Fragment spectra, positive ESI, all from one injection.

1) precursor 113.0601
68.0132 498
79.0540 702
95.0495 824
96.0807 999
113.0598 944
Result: C6H9O2+; most likely C6H8O2 as [M+H]+. No structure assigned. The spectrum may be mixed. It comes off at 20.2 min. CE 40.

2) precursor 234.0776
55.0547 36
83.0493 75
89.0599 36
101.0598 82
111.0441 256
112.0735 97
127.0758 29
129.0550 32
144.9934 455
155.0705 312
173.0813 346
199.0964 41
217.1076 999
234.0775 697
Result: Tentative composition C7H17NNaO4S+. The spectrum may be mixed. It comes off at 20.2 min. CE 40.

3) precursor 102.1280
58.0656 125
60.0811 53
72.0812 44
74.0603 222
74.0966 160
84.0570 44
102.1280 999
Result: C6H16N+; most likely C6H15N as [M+H]+. No structure assigned. Likely class: Organonitrogen compounds. A better scan would help confirm this. Estimated probability 0.81. The spectrum may be mixed. It comes off at 20.2 min. CE 40.
Assigned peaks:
- 58.0656: C3H8N+ loss of C3H8
- 60.0811: C3H10N+ loss of C3H6
- 72.0812: C4H10N+ loss of C2H6
- 74.0966: C4H12N+ loss of C2H4
- 102.1280: precursor
Possible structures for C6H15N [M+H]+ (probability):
- Triethylamine, CCN(CC)CC (34%)
- hexylamine, CCCCCCN (8%)
- 1,3-Dimethylbutylamine, CC(C)CC(C)N (7%)
- N-ethyl-N-methylpropan-1-amine, CCCN(C)CC (6%)
- Diisopropylamine, CC(C)NC(C)C (3%)
- none of these (42%)

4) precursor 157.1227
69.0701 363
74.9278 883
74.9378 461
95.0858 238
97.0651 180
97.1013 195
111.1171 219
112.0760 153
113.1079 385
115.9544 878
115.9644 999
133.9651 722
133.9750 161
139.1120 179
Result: Fragments with one fitting formula: 139.1120 C9H15O+, 113.1079 C6H13N2+, 112.0760 C6H10NO+, 111.1171 C8H15+, 97.1013 C7H13+, 97.0651 C6H9O+, 95.0858 C7H11+, 69.0701 C5H9+. The spectrum may be mixed. It comes off at 20.2 min. CE 40.

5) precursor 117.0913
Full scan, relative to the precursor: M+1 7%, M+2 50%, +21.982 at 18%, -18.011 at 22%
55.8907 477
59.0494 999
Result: Composition C6H13O2+; not identified further. A better scan would help confirm this. Estimated probability 0.95. It comes off at 20.2 min. CE 40.
Assigned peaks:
- 59.0494: C3H7O+ loss of C3H6O

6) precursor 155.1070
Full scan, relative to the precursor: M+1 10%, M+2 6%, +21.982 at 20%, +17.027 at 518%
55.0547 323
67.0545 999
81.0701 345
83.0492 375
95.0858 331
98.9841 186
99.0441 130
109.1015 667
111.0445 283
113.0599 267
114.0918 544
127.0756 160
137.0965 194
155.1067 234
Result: C9H15O2+; most likely C9H14O2 as [M+H]+. No structure assigned. Estimated probability 0.90. It comes off at 20.2 min. CE 40.
Assigned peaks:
- 55.0547: C4H7+
- 67.0545: C5H7+ loss of C4H8O2
- 81.0701: C6H9+ loss of C3H6O2
- 83.0492: C5H7O+ loss of C4H8O
- 95.0858: C7H11+ loss of C2H4O2
- 99.0441: C5H7O2+ loss of C4H8
- 109.1015: C8H13+ loss of CH2O2
- 111.0445: C6H7O2+ loss of C3H8
- 113.0599: C6H9O2+ loss of C3H6
- 127.0756: C7H11O2+ loss of C2H4
- 137.0965: C9H13O+ loss of H2O
- 155.1067: precursor

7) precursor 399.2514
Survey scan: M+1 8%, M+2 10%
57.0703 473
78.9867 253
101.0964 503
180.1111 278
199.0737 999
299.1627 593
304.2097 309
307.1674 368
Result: Tentatively Tri(butoxyethyl)phosphate, CCCCOCCOP(=O)(OCCOCCCC)OCCOCCCC (C18H39O7P, [M+H]+). Likely class: Organic phosphoric acids and derivatives. Estimated probability 0.65. It comes off at 20.2 min. CE 40.
Assigned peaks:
- 57.0703: C4H9+
- 101.0964: C6H13O+
- 199.0737: C6H16O5P+
- 299.1627: C12H28O6P+
Possible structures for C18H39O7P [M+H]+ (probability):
- Tri(butoxyethyl)phosphate, CCCCOCCOP(=O)(OCCOCCCC)OCCOCCCC (69%)
- tris[1-(2-methylpropoxy)ethyl] phosphate, CC(C)COC(C)OP(=O)(OC(C)OCC(C)C)OC(C)OCC(C)C (5%)
- none of these (26%)

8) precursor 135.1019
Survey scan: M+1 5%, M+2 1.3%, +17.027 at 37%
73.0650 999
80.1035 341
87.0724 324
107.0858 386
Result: C6H15O3+; most likely C6H14O3 as [M+H]+. No structure assigned. Some main peaks are unassigned, so the spectrum may be mixed. It comes off at 20.3 min. CE 40.

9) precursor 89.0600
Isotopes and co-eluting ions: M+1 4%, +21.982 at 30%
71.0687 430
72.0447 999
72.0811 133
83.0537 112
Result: Composition C4H9O2+; not identified further. May be an in-source fragment. It comes off at 20.3 min. CE 40.

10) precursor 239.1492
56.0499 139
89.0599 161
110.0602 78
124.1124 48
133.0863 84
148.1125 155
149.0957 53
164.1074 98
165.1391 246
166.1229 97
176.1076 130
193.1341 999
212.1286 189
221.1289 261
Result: Fragments with one fitting formula: 166.1229 C10H16NO+, 165.1391 C10H17N2+, 164.1074 C10H14NO+, 133.0863 C6H13O3+, 110.0602 C6H8NO+, 89.0599 C4H9O2+, 56.0499 C3H6N+. The spectrum may be mixed. It comes off at 20.3 min. CE 40.

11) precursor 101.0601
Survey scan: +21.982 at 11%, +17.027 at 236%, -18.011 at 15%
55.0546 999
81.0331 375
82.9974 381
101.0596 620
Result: C5H9O2+; most likely C5H8O2 as [M+H]+. No structure assigned. Estimated probability 0.78. It comes off at 20.3 min. CE 40.
Assigned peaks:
- 55.0546: C4H7+ loss of CH2O2
- 101.0596: precursor
Possible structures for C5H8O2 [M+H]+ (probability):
- Tiglic acid, CC=C(C)C(=O)O (30%)
- Acetylacetone, CC(=O)CC(C)=O (10%)
- 3,3-Dimethylacrylic acid, CC(C)=CC(=O)O (8%)
- none of these (52%)

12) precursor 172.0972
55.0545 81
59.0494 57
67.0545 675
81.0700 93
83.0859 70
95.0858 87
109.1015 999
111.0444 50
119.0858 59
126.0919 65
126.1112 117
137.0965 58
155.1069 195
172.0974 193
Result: Composition C8H14NO3+; not identified further. The spectrum may be mixed. It comes off at 20.3 min. CE 40.

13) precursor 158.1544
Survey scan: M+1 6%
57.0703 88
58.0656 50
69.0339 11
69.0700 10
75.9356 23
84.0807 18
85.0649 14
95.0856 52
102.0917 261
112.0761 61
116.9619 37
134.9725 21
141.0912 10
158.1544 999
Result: C9H20NO+; most likely C9H19NO as [M+H]+. No structure assigned. Estimated probability 0.88. It comes off at 20.3 min. CE 40.
Assigned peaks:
- 57.0703: C4H9+
- 58.0656: C3H8N+
- 69.0339: C4H5O+ loss of C5H15N
- 84.0807: C5H10N+ loss of C4H10O
- 85.0649: C5H9O+ loss of C4H11N
- 95.0856: C7H11+ loss of C2H9NO
- 102.0917: C5H12NO+ loss of C4H8
- 158.1544: precursor

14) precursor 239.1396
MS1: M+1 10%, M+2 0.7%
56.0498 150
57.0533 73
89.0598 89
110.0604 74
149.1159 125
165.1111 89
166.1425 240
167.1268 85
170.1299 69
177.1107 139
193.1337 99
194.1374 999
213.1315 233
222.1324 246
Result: Tentative composition C12H19N2O3+. The call may need more than this one scan. Some main peaks are unassigned, so the spectrum may be mixed. It comes off at 20.3 min. CE 40.

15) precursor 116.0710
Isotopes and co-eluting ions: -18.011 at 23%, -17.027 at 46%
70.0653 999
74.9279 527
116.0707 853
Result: Composition C5H10NO2+; not identified further. Likely class: Carboxylic acids and derivatives. A better scan would help confirm this. Estimated probability 0.98. It comes off at 20.3 min. CE 40.
Assigned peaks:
- 70.0653: C4H8N+ loss of CH2O2
- 116.0707: precursor
Possible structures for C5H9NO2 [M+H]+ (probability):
- Proline, O=C(O)C1CCCN1 (37%)
- Allylglycine, C=CCC(N)C(=O)O (4%)
- none of these (59%)

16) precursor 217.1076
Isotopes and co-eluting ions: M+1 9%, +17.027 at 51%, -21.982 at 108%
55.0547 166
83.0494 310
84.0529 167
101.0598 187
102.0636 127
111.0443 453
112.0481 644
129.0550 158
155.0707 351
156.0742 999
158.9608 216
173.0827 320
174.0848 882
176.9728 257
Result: Composition C10H17O5+; not identified further. This ion alone may not settle the call. Some main peaks are unassigned, so the spectrum may be mixed. It comes off at 20.3 min. CE 40.

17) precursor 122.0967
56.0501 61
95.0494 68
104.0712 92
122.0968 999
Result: Tentative composition C8H12N+. The spectrum may be mixed. It comes off at 20.3 min. CE 40.

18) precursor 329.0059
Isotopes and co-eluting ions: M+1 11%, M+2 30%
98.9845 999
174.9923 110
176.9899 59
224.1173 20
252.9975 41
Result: Composition C9H19Cl3O4P+; not identified further. Likely class: Organic phosphoric acids and derivatives. The selected precursor is its M+2 isotope peak. Estimated probability 0.96. It comes off at 20.3 min. CE 40.

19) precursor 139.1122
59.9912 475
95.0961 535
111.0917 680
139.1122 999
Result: Tentative composition C9H15O+. This ion alone may not settle the call. The spectrum may be mixed. It comes off at 20.3 min. CE 40.

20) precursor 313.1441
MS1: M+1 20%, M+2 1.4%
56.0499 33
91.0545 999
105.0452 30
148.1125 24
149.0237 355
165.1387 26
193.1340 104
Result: [M+H]+ of C19H20O4; probably Benzyl butyl phthalate, CCCCOC(=O)c1ccccc1C(=O)OCc1ccccc1 or a near isomer. Likely class: Benzene and substituted derivatives. Estimated probability 0.85. It comes off at 20.3 min. CE 40.
Assigned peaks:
- 91.0545: C7H7+
- 149.0237: C8H5O3+
Possible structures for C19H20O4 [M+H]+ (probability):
- Benzyl butyl phthalate, CCCCOC(=O)c1ccccc1C(=O)OCc1ccccc1 (85%)
- none of these (15%)

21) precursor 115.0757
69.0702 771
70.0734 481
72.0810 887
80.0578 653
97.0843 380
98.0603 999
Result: C6H11O2+; most likely C6H10O2 as [M+H]+. No structure assigned. The spectrum may be mixed. It comes off at 20.3 min. CE 40.

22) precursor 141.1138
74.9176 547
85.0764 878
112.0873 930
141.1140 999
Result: [M+H]+ of C6H12N4, probably Methenamine, C1N2CN3CN1CN(C2)C3. Estimated probability 0.72. The spectrum may be mixed. It comes off at 20.3 min. CE 40.
Assigned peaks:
- 85.0764: C4H9N2+ loss of C2H4N2
- 112.0873: C5H10N3+ loss of CH3N
- 141.1140: precursor
Possible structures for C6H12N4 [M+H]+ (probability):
- Methenamine, C1N2CN3CN1CN(C2)C3 (72%)
- 1,3,5,7-tetrazatricyclo[5.1.1.13,5]decane, C1N2CN1CN1CN(C1)C2 (6%)
- none of these (22%)

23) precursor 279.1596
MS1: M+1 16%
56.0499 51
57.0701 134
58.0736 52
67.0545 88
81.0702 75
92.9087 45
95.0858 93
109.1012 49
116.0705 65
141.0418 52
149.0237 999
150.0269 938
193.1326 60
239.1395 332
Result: C16H23O4+; most likely C16H22O4 as [M+H]+. No structure assigned. Some main peaks are unassigned, so the spectrum may be mixed. It comes off at 20.3 min. CE 40.

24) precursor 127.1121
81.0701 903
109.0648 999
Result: Composition C8H15O+; not identified further. The spectrum may be mixed. It comes off at 20.3 min. CE 40.

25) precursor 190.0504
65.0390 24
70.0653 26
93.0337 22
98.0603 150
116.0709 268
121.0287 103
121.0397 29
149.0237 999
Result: Tentative composition C10H8NO3+. Estimated probability 0.86. The spectrum may be mixed. It comes off at 20.3 min. CE 40.
Assigned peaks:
- 121.0287: C7H5O2+ loss of C3H3NO
- 149.0237: C8H5O3+ loss of C2H3N

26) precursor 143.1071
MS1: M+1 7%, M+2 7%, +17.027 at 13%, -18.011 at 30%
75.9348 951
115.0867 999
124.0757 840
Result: Composition C8H15O2+; not identified further. It comes off at 20.3 min. CE 40.

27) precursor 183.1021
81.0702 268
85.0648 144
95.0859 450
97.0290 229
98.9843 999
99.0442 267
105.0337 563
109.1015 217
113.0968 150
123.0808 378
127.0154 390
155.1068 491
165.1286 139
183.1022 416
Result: Composition C10H15O3+; not identified further. Estimated probability 1.00. The spectrum may be mixed. It comes off at 20.3 min. CE 40.
Assigned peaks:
- 81.0702: C6H9+
- 85.0648: C5H9O+ loss of C5H6O2
- 95.0859: C7H11+ loss of C3H4O3
- 97.0290: C5H5O2+ loss of C5H10O
- 99.0442: C5H7O2+ loss of C5H8O
- 105.0337: C7H5O+ loss of C3H10O2
- 109.1015: C8H13+ loss of C2H2O3
- 113.0968: C7H13O+ loss of C3H2O2
- 123.0808: C8H11O+ loss of C2H4O2
- 155.1068: C9H15O2+ loss of CO
- 183.1022: precursor

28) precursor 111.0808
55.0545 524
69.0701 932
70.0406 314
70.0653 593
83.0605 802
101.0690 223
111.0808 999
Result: Neutral losses: C2H2O to 69.0701. Fragments with one fitting formula: 83.0605 C4H7N2+, 70.0653 C4H8N+, 69.0701 C5H9+, 55.0545 C4H7+. The spectrum may be mixed. It comes off at 20.4 min. CE 40.

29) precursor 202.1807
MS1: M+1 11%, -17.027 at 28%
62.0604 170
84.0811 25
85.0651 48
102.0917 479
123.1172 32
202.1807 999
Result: [M+H]+ of C11H23NO2; a weak lead is 4-Hydroxy-1-(2-hydroxyethyl)-2,2,6,6-tetramethylpiperidine, CC1(C)CC(O)CC(C)(C)N1CCO or something close to it. Likely class: Piperidines. Estimated probability 0.53. It comes off at 20.4 min. CE 40.
Assigned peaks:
- 62.0604: C2H8NO+
- 84.0811: C5H10N+
- 85.0651: C5H9O+
- 102.0917: C5H12NO+
- 123.1172: C9H15+ loss of C2H9NO2
- 202.1807: precursor
Possible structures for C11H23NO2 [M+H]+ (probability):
- 4-Hydroxy-1-(2-hydroxyethyl)-2,2,6,6-tetramethylpiperidine, CC1(C)CC(O)CC(C)(C)N1CCO (39%)
- 1-(2-hydroxyethyl)-2,2,5,6-tetramethylpiperidin-4-ol, CC1C(O)CC(C)(C)N(CCO)C1C (4%)
- 1-(2-hydroxyethyl)-2,2,5,5-tetramethylpiperidin-4-ol, CC1(C)CN(CCO)C(C)(C)CC1O (4%)
- none of these (53%)

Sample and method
Instrument: Thermo Q Exactive HF-X Orbitrap
Run type: pooled QC
Method: positive ion data-dependent MS/MS
Run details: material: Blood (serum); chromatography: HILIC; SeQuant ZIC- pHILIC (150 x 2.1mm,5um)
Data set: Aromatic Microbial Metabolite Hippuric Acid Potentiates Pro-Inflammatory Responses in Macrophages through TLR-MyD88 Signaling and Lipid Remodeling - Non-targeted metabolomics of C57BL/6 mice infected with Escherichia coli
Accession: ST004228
